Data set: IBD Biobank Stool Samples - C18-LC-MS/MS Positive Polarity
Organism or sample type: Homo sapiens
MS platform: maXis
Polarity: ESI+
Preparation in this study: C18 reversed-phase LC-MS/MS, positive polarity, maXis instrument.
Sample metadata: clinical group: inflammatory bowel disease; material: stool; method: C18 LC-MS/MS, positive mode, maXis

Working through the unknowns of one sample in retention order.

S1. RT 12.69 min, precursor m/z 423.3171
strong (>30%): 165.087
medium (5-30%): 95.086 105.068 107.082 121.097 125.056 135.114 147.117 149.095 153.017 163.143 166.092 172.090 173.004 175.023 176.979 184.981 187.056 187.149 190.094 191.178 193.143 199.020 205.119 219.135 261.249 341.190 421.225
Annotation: Low-mass fragments fit 163.143 C7H19N2O2+, 147.117 C11H15+, 95.086 C7H11+. Formula: undetermined. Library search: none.

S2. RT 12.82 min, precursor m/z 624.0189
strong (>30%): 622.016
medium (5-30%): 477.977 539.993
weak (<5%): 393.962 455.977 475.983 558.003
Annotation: Likely inorganic or metal-containing ion. (p = 0.80)

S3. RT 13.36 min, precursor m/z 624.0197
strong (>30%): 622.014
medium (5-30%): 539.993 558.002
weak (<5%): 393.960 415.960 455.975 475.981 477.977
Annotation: Likely inorganic or metal-containing ion. (p = 0.80)

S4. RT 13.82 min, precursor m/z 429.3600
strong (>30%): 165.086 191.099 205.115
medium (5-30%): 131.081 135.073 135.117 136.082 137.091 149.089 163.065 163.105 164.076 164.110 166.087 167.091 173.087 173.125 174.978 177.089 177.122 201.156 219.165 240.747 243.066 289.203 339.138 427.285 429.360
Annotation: Low-mass fragments fit 135.117 C10H15+, 131.081 C5H11N2O2+. Formula: undetermined. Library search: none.

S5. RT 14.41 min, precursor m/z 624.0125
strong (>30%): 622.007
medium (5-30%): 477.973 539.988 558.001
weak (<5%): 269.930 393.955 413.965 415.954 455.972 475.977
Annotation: Likely inorganic or metal-containing ion. (p = 0.80)

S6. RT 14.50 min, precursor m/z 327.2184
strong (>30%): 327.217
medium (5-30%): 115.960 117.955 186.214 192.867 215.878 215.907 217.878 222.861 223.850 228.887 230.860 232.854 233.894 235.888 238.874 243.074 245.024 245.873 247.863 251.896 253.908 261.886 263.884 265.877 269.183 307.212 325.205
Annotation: Neutral losses: HF to 307.212. Formula: undetermined. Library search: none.

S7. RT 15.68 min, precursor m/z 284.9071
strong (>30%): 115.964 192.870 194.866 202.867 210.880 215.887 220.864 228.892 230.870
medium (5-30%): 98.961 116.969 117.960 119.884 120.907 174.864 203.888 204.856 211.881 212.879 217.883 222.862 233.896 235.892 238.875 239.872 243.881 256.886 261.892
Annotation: Likely inorganic or metal-containing ion. (p = 0.80)

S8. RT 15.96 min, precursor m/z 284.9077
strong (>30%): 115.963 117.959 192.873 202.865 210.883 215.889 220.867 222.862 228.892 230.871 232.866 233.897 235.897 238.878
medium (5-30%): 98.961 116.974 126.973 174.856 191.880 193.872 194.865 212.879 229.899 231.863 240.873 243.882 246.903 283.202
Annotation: Likely inorganic or metal-containing ion. (p = 0.65)

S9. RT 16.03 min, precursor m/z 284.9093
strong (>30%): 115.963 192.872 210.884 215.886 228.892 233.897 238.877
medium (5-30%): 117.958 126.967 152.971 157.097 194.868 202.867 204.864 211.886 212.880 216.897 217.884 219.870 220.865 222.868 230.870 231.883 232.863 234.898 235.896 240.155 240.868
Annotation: Likely inorganic or metal-containing ion. (p = 0.80)

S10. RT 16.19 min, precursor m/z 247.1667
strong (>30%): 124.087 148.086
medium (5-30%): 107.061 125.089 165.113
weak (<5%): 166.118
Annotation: Tentative composition C12H19N6+. (p = 0.74).
Peaks: 165.113: C8H13N4+ loss of C4H6N2 | 148.086: C8H10N3+ loss of C4H9N3 | 124.087: C6H10N3+ | 107.061: C6H7N2+

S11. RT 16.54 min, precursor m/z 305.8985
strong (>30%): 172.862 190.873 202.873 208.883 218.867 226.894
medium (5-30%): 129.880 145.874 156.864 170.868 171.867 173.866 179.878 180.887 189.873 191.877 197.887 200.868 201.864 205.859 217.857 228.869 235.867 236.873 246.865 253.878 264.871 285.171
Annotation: Likely inorganic or metal-containing ion. (p = 0.65)

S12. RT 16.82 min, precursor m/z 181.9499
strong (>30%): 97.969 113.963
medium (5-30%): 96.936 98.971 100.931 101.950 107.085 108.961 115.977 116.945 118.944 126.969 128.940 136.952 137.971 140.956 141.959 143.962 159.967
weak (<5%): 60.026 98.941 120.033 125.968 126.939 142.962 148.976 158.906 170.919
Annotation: Likely inorganic or metal-containing ion. (p = 0.80)

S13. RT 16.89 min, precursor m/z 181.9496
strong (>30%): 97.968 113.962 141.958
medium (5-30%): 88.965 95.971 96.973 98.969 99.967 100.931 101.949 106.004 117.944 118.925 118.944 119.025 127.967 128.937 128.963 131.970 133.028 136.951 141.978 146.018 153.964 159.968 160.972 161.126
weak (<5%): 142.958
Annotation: Likely inorganic or metal-containing ion. (p = 0.80)
